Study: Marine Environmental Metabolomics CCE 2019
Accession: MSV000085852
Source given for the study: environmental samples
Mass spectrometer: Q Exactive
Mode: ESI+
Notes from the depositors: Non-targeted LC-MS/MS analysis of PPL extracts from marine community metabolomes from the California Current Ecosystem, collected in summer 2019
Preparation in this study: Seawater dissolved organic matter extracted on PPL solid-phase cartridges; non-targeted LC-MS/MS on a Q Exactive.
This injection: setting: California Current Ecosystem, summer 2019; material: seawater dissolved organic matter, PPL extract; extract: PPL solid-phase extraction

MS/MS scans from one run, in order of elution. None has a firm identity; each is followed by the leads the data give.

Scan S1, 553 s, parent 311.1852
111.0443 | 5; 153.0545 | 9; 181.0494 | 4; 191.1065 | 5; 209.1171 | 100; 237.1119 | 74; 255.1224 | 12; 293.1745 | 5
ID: Ion C17H27O5+, likely [M+H]+ of C17H26O5; structure open.
Peaks: 209.1171 = C12H17O3+; 191.1065 = C12H15O2+; 181.0494 = C9H9O4+; 153.0545 = C8H9O3+; 111.0443 = C6H7O2+

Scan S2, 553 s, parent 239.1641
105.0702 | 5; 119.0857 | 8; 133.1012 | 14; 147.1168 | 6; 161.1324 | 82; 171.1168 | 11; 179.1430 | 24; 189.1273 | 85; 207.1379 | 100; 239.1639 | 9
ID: Ion C14H23O3+, likely [M+H]+ of C14H22O3; structure open.
Structure candidates for C14H22O3 [M+H]+, most likely first: COC(=O)C1CC2C(C)(C)CCCC2(C)C1=O (32%); not listed (68%)
Peaks: 239.1639 = precursor; 207.1379 = C13H19O2+; 189.1273 = C13H17O+; 179.1430 = C12H19O+; 171.1168 = C13H15+; 161.1324 = C12H17+; 147.1168 = C11H15+; 133.1012 = C10H13+; 119.0857 = C9H11+; 105.0702 = C8H9+

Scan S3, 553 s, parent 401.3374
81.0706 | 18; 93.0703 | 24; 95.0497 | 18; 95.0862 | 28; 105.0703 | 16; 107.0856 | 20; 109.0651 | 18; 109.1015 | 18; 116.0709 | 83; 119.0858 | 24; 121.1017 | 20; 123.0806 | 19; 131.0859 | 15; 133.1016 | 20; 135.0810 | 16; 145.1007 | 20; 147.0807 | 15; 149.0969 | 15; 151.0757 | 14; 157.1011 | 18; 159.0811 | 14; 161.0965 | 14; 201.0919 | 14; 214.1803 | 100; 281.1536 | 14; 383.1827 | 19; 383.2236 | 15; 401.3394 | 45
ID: Ion formula probably C22H45N2O4+. Another ion of the same compound would help confirm this.
Peaks: 401.3394 = precursor; 214.1803 = C12H24NO2+; 161.0965 = C11H13O+; 159.0811 = C11H11O+; 157.1011 = C12H13+; 151.0757 = C9H11O2+; 149.0969 = C10H13O+; 147.0807 = C10H11O+; 145.1007 = C11H13+; 135.0810 = C9H11O+; 133.1016 = C10H13+; 131.0859 = C10H11+; 123.0806 = C8H11O+; 121.1017 = C9H13+; 119.0858 = C9H11+; 116.0709 = C5H10NO2+; 109.1015 = C8H13+; 109.0651 = C7H9O+; 107.0856 = C8H11+; 105.0703 = C8H9+; 95.0862 = C7H11+; 95.0497 = C6H7O+; 93.0703 = C7H9+; 81.0706 = C6H9+

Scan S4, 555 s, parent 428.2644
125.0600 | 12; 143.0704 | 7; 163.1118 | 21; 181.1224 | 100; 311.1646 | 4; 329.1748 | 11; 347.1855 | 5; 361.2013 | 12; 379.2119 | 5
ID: Ion C22H38NO7+, likely [M+NH4]+ of C22H34O7; structure open.
Peaks: 379.2119 = C21H31O6+; 361.2013 = C21H29O5+; 347.1855 = C20H27O5+; 329.1748 = C20H25O4+; 311.1646 = C20H23O3+; 181.1224 = C11H17O2+; 163.1118 = C11H15O+; 143.0704 = C7H11O3+; 125.0600 = C7H9O2+

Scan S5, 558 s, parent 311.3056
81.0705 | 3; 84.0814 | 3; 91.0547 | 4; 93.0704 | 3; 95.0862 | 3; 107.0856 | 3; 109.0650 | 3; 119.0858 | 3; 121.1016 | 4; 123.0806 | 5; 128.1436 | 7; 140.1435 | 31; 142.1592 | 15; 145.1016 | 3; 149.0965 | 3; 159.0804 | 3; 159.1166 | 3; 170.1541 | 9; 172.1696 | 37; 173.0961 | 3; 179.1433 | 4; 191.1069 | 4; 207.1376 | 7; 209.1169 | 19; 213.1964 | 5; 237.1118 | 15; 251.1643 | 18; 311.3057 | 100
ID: Small ions: 142.1592 C9H20N+, 140.1435 C9H18N+, 128.1436 C8H18N+, 109.0650 C7H9O+, 107.0856 C8H11+, 95.0862 C7H11+, 93.0704 C7H9+, 91.0547 C7H7+, 84.0814 C5H10N+, 81.0705 C6H9+.

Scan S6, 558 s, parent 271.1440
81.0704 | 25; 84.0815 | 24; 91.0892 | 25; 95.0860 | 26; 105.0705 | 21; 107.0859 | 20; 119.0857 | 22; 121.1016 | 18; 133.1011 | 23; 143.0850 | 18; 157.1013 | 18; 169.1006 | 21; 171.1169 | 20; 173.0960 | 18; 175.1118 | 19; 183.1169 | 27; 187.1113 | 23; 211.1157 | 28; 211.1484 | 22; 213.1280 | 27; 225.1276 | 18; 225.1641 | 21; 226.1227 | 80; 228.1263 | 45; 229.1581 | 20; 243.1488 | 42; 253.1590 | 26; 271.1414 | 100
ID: Mass differences fit CO to 243.1488, CH3NO to 226.1227. Small ions: 171.1169 C13H15+, 157.1013 C12H13+, 133.1011 C10H13+, 121.1016 C9H13+, 119.0857 C9H11+, 107.0859 C8H11+, 105.0705 C8H9+, 95.0860 C7H11+, 84.0815 C5H10N+, 81.0704 C6H9+. Often a marker: 84.0815 (lysine or pipecolate immonium); isomers are possible.

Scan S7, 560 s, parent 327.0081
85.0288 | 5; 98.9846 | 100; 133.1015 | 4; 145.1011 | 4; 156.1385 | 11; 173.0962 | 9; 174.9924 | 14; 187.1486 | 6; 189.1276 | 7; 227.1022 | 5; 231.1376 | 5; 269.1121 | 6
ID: The ion is C9H19Cl3O4P+. A better scan would help confirm this.

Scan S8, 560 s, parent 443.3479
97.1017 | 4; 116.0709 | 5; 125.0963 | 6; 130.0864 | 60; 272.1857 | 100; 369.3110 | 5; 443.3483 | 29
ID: Ion formula probably C24H47N2O5+.
Peaks: 443.3483 = precursor; 272.1857 = C14H26NO4+; 130.0864 = C6H12NO2+; 125.0963 = C8H13O+; 116.0709 = C5H10NO2+; 97.1017 = C7H13+
